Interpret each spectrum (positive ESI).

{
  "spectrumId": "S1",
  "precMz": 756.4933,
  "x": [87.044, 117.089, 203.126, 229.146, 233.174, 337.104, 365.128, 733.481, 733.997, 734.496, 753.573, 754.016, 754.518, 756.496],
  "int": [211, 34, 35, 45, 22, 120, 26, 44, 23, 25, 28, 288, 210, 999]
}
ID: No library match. No formula scored well. Fragments with one fitting formula: 87.044 C4H7O2+. RT = 8.7 min

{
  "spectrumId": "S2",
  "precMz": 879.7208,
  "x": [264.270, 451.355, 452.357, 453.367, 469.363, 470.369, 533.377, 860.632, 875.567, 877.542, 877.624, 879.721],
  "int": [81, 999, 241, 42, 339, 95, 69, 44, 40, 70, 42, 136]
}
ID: Best ion formula, uncertain: C58H96NaO4+. Another ion of the same compound would help confirm this. RT = 8.5 min

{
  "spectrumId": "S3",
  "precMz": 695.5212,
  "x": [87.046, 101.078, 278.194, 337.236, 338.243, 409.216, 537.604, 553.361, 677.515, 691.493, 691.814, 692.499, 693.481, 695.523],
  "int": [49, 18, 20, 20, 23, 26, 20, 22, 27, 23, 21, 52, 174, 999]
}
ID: Ion formula C42H72NaO6+; adduct and structure open. Another ion of the same compound would help confirm this. RT = 8.6 min

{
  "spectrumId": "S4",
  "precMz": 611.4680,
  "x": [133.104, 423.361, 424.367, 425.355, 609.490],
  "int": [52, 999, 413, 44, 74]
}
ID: C39H63O5+; most likely C39H62O5 as [M+H]+. No structure assigned. Likely class: Prenol lipids. A better scan would help confirm this. RT = 8.7 min

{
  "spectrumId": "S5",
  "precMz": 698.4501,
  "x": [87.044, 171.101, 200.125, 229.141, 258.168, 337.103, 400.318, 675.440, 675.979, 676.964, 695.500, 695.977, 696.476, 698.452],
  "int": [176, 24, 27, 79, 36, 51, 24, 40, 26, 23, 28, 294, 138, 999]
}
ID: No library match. No formula scored well. Fragments with one fitting formula: 87.044 C4H7O2+. RT = 8.4 min

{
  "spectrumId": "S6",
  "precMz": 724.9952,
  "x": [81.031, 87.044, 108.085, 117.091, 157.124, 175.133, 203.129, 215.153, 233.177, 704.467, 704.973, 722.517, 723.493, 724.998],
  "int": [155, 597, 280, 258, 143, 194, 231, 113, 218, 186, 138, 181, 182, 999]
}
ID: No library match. No formula scored well. Fragments with one fitting formula: 117.091 C6H13O2+, 87.044 C4H7O2+. RT = 8.6 min

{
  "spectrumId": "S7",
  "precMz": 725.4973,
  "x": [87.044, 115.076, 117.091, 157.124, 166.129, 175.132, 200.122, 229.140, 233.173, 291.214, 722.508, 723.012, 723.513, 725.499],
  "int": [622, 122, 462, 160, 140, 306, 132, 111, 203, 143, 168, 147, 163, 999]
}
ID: Best ion formula, uncertain: C39H74KO9+. Another ion of the same compound would help confirm this. RT = 8.6 min

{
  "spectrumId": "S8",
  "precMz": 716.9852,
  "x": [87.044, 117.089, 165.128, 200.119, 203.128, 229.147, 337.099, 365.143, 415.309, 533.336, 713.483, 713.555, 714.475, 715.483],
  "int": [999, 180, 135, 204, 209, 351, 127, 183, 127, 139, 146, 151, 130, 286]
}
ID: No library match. No formula scored well. Fragments with one fitting formula: 165.128 C11H17O+, 87.044 C4H7O2+. RT = 8.6 min

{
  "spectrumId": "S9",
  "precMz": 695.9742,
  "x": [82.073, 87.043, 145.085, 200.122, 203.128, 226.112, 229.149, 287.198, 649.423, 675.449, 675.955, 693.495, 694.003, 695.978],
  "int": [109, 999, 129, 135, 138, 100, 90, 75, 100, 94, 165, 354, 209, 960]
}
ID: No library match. No formula scored well. Fragments with one fitting formula: 87.043 C4H7O2+. RT = 8.5 min

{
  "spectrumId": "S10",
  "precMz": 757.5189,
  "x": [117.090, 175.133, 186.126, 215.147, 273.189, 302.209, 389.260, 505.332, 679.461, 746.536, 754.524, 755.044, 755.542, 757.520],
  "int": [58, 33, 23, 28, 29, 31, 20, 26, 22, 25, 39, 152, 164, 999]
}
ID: Best ion formula, uncertain: C41H75NO9P+. What was isolated is the M+1 isotope of that ion. RT = 8.4 min

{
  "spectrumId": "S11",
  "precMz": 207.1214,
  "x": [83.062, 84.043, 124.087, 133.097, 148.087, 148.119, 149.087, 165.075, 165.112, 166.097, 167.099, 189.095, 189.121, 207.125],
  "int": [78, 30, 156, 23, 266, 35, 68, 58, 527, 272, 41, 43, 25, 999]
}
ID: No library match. No formula scored well. Neutral losses: C2H2O to 165.112, C3H6 to 165.075. Fragments with one fitting formula: 124.087 C6H10N3+. RT = 8.5 min

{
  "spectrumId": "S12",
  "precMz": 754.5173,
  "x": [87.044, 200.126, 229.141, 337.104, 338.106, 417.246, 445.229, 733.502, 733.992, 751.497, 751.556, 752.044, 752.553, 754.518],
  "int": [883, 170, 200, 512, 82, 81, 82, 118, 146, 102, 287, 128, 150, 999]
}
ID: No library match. No formula scored well. Fragments with one fitting formula: 87.044 C4H7O2+. RT = 8.8 min

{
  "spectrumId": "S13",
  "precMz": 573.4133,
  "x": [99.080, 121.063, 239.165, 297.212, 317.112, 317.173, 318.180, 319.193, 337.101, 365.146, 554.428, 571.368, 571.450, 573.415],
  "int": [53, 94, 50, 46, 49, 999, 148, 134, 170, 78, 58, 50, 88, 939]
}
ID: Main product ions: 317.173 C17H26NaO4+, 239.165 C14H23O3+, 121.063 C6H10NaO+, 99.080 C6H11O+. Best ion formula, uncertain: C33H58NaO6+. RT = 8.7 min

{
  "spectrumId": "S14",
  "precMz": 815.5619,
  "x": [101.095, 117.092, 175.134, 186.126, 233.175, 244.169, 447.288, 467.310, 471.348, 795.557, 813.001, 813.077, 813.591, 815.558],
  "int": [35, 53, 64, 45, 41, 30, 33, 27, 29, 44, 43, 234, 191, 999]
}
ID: Best ion formula, uncertain: C42H82NNaO10P+. What was isolated is the M+1 isotope of that ion. RT = 8.7 min

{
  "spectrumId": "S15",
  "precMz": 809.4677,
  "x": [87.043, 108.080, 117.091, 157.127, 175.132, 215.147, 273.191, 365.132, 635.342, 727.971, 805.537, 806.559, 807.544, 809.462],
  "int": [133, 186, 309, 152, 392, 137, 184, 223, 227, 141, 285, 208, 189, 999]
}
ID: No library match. No formula scored well. Fragments with one fitting formula: 108.080 C7H10N+, 87.043 C4H7O2+. RT = 8.7 min

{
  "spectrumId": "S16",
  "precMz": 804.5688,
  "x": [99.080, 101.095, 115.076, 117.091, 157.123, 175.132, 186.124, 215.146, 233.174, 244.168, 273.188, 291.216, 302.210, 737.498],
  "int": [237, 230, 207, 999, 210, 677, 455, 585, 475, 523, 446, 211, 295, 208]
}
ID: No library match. No formula scored well. Fragments with one fitting formula: 157.123 C9H17O2+, 115.076 C6H11O2+. RT = 8.7 min

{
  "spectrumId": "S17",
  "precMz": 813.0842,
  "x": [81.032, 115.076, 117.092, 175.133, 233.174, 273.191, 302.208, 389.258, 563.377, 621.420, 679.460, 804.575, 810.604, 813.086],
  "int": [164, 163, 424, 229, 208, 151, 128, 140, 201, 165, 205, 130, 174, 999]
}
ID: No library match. No formula scored well. Fragments with one fitting formula: 117.092 C6H13O2+, 115.076 C6H11O2+. RT = 8.7 min

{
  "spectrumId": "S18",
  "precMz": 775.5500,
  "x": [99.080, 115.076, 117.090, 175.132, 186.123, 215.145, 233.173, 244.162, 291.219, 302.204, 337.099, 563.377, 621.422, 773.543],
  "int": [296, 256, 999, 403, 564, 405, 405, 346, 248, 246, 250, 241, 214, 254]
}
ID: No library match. No formula scored well. Fragments with one fitting formula: 115.076 C6H11O2+. RT = 8.5 min

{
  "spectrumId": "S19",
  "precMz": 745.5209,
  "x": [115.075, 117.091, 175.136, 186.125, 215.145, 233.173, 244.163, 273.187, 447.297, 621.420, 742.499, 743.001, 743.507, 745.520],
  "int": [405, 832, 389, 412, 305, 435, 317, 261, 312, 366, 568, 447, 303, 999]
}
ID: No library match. No formula scored well. Fragments with one fitting formula: 117.091 C6H13O2+. RT = 8.5 min

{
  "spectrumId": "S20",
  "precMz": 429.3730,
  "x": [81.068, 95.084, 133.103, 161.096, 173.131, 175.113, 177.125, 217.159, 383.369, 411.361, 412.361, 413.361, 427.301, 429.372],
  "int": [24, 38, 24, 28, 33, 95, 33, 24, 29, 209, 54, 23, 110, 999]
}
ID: Peaks explained: 411.361 C29H47O+, 383.369 C28H47+, 217.159 C15H21O+, 161.096 C11H13O+. Ion formula C29H49O2+; adduct and structure open. RT = 8.5 min

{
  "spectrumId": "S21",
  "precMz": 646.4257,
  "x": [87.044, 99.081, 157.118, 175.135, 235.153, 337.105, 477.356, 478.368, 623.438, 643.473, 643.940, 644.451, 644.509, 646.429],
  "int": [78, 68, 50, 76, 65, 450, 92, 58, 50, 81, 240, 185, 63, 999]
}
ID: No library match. No formula scored well. Fragments with one fitting formula: 99.081 C6H11O+, 87.044 C4H7O2+. RT = 8.7 min

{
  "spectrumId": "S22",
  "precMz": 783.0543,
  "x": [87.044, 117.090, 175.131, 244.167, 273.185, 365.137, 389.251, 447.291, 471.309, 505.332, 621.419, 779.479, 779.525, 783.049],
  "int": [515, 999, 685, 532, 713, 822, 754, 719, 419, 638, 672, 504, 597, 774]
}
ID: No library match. No formula scored well. Fragments with one fitting formula: 87.044 C4H7O2+. RT = 8.6 min

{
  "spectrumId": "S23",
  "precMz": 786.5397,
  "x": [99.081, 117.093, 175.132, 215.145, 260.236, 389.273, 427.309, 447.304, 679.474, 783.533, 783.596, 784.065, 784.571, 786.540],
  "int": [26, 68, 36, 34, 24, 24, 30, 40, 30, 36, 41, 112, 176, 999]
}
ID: Best ion formula, uncertain: C46H77NO7P+. A better scan would help confirm this. RT = 8.5 min

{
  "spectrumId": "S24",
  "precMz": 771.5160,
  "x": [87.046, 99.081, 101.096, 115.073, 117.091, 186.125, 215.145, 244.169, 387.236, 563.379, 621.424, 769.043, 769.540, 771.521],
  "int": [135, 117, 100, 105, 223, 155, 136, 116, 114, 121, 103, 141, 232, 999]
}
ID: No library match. No formula scored well. Fragments with one fitting formula: 101.096 C6H13O+, 99.081 C6H11O+. RT = 8.7 min

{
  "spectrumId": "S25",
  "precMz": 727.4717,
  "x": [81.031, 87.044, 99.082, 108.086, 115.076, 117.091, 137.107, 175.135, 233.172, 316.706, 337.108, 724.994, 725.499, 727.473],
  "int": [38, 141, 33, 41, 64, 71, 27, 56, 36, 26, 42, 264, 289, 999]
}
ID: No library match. No formula scored well. Fragments with one fitting formula: 137.107 C8H13N2+, 87.044 C4H7O2+. RT = 8.6 min

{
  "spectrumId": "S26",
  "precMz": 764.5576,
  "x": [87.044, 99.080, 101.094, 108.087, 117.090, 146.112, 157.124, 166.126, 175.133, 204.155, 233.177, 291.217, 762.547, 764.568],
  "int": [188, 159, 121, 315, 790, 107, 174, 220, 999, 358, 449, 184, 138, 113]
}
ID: Tentatively the lipid PC 36:4 (C44H80NO8P, [M+H-H2O]+). A better scan would help confirm this. RT = 8.6 min

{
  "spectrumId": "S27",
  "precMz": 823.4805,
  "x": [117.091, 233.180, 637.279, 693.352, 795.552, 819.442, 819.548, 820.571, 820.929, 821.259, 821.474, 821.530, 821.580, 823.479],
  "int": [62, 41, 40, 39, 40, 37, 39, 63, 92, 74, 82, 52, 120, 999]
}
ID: Best ion formula, uncertain: C42H72NaO14+. A better scan would help confirm this. RT = 8.7 min

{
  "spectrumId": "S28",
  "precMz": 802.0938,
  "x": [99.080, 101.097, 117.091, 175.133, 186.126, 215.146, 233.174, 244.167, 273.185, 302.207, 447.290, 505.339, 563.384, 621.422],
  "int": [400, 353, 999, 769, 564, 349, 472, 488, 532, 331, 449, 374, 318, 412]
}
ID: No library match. No formula scored well. Fragments with one fitting formula: 117.091 C6H13O2+, 101.097 C6H13O+. RT = 8.8 min

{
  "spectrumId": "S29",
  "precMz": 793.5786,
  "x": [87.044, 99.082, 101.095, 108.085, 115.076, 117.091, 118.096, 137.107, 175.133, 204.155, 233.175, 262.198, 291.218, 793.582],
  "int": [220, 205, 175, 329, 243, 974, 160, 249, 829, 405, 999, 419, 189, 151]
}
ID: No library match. No formula scored well. Fragments with one fitting formula: 137.107 C8H13N2+, 117.091 C6H13O2+, 115.076 C6H11O2+, 87.044 C4H7O2+. RT = 8.8 min

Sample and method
Source: Homo sapiens
MS platform: maXis
Sample: material: feces
Title: Danone fermentation study
Tags: fecal, fermentation, fermented foods
MassIVE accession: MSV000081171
